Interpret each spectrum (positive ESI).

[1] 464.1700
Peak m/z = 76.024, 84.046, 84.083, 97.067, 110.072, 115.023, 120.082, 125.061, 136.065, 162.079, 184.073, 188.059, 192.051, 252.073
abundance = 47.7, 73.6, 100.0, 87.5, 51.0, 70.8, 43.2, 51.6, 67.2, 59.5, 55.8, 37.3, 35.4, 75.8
Tentative formulas, best first: C18H30N3O9S+ 0.09. Low-mass fragments fit 120.082 C8H10N+, 97.067 C6H9O+, 84.083 C5H10N+, 84.046 C4H6NO+. Possible markers: 120.082 (phenylalanine immonium), 84.083 (lysine or pipecolate immonium), 84.046 (glutamate or glutamine fragment). tR 2.2 min.

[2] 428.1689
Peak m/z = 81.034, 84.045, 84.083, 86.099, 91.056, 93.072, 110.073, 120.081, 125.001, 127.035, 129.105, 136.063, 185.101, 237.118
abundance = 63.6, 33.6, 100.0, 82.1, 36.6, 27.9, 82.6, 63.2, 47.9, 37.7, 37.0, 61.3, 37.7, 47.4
Low-mass fragments fit 129.105 C6H13N2O+, 93.072 C7H9+, 91.056 C7H7+, 84.083 C5H10N+, 84.045 C4H6NO+. Possible markers: 91.056 (benzyl or tropylium), 84.083 (lysine or pipecolate immonium), 84.045 (glutamate or glutamine fragment). tR 2.2 min.

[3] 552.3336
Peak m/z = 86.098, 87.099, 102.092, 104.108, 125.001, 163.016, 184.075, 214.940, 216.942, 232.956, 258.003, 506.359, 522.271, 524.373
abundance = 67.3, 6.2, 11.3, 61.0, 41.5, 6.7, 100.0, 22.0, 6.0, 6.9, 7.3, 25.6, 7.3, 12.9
label = C5H12N+, -, C5H12NO+, C5H14NO+, C2H6O4P+, C5H8O4P+, C5H15NO4P+, -, -, -, C5H9NO9P+, -, -, -
Tentatively the lipid PC 18:1;O (C26H50NO9P, [M+H]+). tR 3.7 min.

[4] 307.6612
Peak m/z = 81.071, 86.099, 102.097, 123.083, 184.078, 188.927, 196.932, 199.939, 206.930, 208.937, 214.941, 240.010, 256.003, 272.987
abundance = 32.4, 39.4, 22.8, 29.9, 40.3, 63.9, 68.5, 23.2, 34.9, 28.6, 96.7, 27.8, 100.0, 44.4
Low-mass fragments fit 86.099 C5H12N+, 81.071 C6H9+. Possible markers: 86.099 (leucine or isoleucine immonium). tR 3.7 min.

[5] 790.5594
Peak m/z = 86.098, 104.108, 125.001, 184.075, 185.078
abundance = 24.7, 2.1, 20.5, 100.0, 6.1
label = C5H12N+, -, C2H6O4P+, C5H15NO4P+, -
Tentatively the lipid PC 34:2;O2 (C42H80NO10P, [M+H]+). tR 4.2 min.

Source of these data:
Source: Mus musculus
MS platform: maXis
Health: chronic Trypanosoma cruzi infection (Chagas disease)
Material: heart tissue
Dataset: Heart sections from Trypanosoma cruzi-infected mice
